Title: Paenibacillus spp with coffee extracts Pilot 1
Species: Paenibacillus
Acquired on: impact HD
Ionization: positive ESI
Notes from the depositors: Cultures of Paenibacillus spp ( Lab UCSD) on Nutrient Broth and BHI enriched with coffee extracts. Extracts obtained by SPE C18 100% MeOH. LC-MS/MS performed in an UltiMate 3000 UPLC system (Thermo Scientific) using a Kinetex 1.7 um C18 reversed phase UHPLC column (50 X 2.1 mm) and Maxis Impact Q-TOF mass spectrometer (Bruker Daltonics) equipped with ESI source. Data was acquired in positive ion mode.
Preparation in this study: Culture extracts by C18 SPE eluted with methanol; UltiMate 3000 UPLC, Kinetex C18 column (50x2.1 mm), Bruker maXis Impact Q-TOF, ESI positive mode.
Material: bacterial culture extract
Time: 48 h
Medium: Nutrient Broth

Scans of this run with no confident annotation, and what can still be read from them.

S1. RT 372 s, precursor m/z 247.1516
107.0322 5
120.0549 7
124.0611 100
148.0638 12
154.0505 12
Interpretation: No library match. Formula: undetermined.

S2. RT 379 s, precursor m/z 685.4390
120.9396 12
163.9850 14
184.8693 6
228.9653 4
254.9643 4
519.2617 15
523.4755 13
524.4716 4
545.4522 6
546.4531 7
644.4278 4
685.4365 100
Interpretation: Tentative composition C42H63NaO4P+. This ion alone may not settle the call.

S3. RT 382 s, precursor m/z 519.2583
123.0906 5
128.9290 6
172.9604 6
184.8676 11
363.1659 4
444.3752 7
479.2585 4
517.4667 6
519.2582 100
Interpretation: Tentative composition C27H34F3N4O3+. This scan alone may not settle the call.

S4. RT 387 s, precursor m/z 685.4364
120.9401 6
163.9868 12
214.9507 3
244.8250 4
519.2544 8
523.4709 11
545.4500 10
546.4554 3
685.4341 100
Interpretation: Ion formula C42H63NaO4P+; adduct and structure open. This ion alone may not settle the call.

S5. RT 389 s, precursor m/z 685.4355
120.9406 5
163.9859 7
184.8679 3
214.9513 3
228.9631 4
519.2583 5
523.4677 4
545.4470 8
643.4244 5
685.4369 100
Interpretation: Tentative composition C42H63NaO4P+. This ion alone may not settle the call.

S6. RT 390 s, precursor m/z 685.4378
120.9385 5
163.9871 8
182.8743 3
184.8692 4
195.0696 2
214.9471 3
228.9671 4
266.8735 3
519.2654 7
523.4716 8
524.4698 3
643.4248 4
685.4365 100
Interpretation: Tentative composition C42H63NaO4P+. This ion alone may not settle the call.

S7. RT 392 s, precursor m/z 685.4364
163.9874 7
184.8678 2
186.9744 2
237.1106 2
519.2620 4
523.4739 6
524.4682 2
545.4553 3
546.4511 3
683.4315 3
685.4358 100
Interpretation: Tentative composition C42H63NaO4P+. This ion alone may not settle the call.

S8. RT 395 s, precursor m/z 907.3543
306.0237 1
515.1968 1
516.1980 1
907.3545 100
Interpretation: Tentative composition C42H60NaO20+. This scan alone may not settle the call. Confidence 0.70.

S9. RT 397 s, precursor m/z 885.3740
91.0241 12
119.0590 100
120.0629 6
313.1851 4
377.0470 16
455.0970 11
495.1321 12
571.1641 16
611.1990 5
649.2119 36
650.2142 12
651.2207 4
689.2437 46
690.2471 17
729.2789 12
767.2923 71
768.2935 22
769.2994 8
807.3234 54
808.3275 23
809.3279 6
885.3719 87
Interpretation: Tentative composition C42H61O20+. This ion alone may not settle the call.

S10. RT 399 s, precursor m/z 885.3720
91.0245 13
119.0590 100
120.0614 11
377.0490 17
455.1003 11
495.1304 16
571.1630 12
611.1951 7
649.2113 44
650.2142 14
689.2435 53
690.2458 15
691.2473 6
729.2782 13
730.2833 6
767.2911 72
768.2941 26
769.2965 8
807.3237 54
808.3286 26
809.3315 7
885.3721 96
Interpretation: Tentative composition C42H61O20+. This ion alone may not settle the call.

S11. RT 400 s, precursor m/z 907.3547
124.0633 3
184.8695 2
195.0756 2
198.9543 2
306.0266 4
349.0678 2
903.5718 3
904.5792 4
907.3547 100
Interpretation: Tentative composition C42H60NaO20+. This scan alone may not settle the call.

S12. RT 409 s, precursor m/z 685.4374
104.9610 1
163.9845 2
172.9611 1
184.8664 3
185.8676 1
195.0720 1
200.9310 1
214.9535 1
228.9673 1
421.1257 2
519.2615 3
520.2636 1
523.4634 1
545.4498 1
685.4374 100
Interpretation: Tentative composition C42H63NaO4P+. This ion alone may not settle the call.

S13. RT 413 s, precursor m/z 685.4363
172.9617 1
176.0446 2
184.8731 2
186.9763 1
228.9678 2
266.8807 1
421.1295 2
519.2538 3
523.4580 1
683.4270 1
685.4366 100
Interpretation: Tentative composition C42H63NaO4P+. This ion alone may not settle the call.

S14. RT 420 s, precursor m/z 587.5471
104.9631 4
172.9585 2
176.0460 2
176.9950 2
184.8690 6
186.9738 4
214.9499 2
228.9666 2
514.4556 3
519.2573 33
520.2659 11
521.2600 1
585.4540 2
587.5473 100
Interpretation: Reads as inorganic or metal-containing ion. This scan alone may not settle the call. Confidence 0.78.

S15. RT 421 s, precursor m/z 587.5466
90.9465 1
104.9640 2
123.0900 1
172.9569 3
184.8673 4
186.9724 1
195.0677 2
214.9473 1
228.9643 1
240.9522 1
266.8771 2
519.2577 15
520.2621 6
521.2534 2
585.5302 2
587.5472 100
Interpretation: Reads as inorganic or metal-containing ion. This scan alone may not settle the call. Confidence 0.77.

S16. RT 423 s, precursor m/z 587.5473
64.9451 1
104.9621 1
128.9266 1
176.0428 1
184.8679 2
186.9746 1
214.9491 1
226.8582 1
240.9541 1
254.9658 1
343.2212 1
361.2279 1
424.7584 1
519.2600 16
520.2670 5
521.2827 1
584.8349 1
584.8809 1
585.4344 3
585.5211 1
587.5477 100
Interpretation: Reads as inorganic or metal-containing ion. This scan alone may not settle the call. Confidence 0.78.

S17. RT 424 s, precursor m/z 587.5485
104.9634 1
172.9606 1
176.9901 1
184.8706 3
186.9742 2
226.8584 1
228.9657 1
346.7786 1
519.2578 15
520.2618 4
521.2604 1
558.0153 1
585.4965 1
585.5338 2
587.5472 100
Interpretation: Reads as inorganic or metal-containing ion. This scan alone may not settle the call. Confidence 0.78.

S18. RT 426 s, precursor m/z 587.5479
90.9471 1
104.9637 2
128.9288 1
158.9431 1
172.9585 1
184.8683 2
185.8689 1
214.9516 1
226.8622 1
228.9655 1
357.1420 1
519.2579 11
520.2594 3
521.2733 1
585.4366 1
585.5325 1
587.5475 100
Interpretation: Reads as inorganic or metal-containing ion. This scan alone may not settle the call. Confidence 0.78.

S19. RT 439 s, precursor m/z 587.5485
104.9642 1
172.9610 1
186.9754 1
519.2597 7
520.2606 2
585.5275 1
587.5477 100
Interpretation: Reads as inorganic or metal-containing ion. This scan alone may not settle the call. Confidence 0.78.

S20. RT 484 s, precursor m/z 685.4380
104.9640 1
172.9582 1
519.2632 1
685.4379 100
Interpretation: Tentative composition C42H63NaO4P+. This ion alone may not settle the call.

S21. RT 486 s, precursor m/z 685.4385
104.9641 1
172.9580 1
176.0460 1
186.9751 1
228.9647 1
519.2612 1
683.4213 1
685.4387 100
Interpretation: Tentative composition C42H63NaO4P+. This ion alone may not settle the call.

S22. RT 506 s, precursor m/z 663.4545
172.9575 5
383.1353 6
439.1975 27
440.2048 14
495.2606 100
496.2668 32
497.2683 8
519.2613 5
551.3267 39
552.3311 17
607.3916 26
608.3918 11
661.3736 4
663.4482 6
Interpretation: Tentative composition C42H64O4P+. The call may need more than this one scan. Much of the strong signal is not assigned to this ion.
